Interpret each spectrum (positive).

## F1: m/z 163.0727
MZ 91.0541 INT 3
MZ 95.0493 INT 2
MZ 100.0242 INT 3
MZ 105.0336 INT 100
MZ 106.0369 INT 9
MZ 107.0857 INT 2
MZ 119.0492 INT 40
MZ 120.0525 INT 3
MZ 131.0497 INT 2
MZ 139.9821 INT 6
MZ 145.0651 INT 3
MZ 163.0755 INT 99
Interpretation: Tentative formulas, best first: C8H12NaO2+, score 0.09. Eluted at 166 s.

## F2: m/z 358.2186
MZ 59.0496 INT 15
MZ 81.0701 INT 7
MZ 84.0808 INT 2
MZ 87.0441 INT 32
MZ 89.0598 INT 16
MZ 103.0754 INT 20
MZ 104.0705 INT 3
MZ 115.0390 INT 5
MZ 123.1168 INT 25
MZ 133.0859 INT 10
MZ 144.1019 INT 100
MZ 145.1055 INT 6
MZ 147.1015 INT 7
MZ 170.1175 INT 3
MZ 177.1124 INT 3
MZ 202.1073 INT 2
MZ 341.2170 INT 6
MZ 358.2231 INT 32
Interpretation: By mass alone: 123.1168 C9H15+, 115.0390 C5H7O3+, 89.0598 C4H9O2+, 87.0441 C4H7O2+, 81.0701 C6H9+, 59.0496 C3H7O+. Possible markers: 89.0598 (polyethylene glycol unit). Eluted at 116 s.

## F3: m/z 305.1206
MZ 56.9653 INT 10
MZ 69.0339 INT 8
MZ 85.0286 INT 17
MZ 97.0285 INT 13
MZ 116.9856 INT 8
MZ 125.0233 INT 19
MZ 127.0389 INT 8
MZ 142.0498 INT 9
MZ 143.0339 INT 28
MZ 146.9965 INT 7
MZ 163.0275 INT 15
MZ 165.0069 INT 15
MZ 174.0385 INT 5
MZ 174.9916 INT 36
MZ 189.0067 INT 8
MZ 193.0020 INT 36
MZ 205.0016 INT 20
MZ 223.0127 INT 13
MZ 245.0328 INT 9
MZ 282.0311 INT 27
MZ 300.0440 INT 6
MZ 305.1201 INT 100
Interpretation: By mass alone: 142.0498 C6H8NO3+, 85.0286 C4H5O2+, 69.0339 C4H5O+. Eluted at 22 s.

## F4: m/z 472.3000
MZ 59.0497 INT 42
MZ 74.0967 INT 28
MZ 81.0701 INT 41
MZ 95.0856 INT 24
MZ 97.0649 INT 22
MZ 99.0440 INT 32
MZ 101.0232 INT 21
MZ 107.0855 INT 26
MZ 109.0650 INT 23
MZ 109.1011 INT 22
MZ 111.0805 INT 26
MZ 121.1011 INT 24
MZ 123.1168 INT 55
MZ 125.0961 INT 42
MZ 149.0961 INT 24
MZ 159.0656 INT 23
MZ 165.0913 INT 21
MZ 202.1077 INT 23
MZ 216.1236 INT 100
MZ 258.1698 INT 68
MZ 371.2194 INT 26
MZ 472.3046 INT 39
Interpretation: By mass alone: 123.1168 C9H15+, 121.1011 C9H13+, 109.1011 C8H13+, 107.0855 C8H11+, 101.0232 C4H5O3+, 95.0856 C7H11+, 81.0701 C6H9+, 74.0967 C4H12N+, 59.0497 C3H7O+. Eluted at 174 s.

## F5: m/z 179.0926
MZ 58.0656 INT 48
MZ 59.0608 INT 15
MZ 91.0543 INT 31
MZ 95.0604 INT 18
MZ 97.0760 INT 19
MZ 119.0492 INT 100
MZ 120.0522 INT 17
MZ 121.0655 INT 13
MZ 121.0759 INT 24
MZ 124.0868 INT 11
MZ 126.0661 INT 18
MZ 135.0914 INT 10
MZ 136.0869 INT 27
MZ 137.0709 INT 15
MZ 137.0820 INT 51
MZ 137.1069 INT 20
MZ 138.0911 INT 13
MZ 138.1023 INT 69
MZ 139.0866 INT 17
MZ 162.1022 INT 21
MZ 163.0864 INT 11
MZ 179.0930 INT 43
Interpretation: Best ion formula, uncertain: C8H11N4O+. The call may need more than this one scan. Eluted at 405 s.
Assigned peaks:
  58.0656: C3H8N+
  59.0608: C2H7N2+
  95.0604: C5H7N2+
  97.0760: C5H9N2+
  121.0759: C7H9N2+
  124.0868: C6H10N3+
  126.0661: C5H8N3O+
  136.0869: C7H10N3+
  137.0709: C7H9N2O+
  137.0820: C6H9N4+
  139.0866: C7H11N2O+
  179.0930: precursor

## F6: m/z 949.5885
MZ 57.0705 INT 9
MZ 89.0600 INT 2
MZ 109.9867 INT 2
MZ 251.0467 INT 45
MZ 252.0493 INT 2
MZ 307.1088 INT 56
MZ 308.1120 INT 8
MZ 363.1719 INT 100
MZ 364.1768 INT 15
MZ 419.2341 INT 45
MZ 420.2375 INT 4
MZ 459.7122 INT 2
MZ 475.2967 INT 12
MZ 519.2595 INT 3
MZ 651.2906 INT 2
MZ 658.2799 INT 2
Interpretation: Best ion formula, uncertain: C56H87O8P2+. Eluted at 330 s.
Assigned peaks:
  57.0705: C4H9+
  251.0467: C12H12O4P+
Ranked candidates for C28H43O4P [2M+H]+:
  0.30 bis(2,4-ditert-butylphenyl) hydrogen phosphate, CC(C)(C)c1ccc(OP(=O)(O)Oc2ccc(C(C)(C)C)cc2C(C)(C)C)c(C(C)(C)C)c1
  0.70 other

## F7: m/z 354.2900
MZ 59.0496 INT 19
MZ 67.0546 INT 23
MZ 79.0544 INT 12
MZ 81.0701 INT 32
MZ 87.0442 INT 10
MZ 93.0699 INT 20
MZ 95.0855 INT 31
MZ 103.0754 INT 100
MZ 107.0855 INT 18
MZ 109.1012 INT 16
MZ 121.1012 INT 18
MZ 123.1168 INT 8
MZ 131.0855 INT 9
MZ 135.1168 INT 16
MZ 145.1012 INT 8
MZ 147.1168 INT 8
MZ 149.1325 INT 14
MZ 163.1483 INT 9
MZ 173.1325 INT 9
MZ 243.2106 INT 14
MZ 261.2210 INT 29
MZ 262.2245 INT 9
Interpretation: By mass alone: 173.1325 C13H17+, 163.1483 C12H19+, 149.1325 C11H17+, 147.1168 C11H15+, 145.1012 C11H13+, 135.1168 C10H15+, 131.0855 C10H11+, 123.1168 C9H15+, 121.1012 C9H13+, 109.1012 C8H13+, 107.0855 C8H11+, 95.0855 C7H11+, 93.0699 C7H9+, 87.0442 C4H7O2+, 81.0701 C6H9+, 79.0544 C6H7+, 67.0546 C5H7+, 59.0496 C3H7O+. Eluted at 231 s.

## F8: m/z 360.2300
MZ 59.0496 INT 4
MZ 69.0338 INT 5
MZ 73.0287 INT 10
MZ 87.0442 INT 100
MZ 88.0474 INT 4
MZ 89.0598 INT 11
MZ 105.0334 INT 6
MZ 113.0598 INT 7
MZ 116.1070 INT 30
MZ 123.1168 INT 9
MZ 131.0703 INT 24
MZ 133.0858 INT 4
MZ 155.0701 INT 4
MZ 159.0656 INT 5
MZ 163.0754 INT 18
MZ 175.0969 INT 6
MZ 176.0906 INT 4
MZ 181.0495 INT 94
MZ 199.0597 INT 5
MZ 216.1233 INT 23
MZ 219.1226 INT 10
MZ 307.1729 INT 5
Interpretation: Best ion formula, uncertain: C19H35ClNO3+. The call may need more than this one scan. Eluted at 100 s.
Assigned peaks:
  59.0496: C3H7O+
  69.0338: C4H5O+
  73.0287: C3H5O2+
  87.0442: C4H7O2+
  105.0334: C7H5O+
  113.0598: C6H9O2+
  123.1168: C9H15+
  131.0703: C6H11O3+
  155.0701: C8H11O3+
  163.0754: C10H11O2+

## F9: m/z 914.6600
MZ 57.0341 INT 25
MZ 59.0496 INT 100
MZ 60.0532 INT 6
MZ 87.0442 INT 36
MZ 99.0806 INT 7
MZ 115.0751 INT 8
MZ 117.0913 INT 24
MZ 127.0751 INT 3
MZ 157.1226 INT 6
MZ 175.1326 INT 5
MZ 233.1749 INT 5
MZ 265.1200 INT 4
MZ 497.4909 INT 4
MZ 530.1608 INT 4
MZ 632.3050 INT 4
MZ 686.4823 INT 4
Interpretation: By mass alone: 157.1226 C9H17O2+, 87.0442 C4H7O2+, 59.0496 C3H7O+, 57.0341 C3H5O+. Eluted at 409 s.

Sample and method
Sample origin: Homo sapiens
Mass spectrometer: Q Exactive
This injection: method: C18 reverse phase, positive ESI, Q Exactive; time: day 3; extract: ethanol-water (9:1); material: arm skin swab
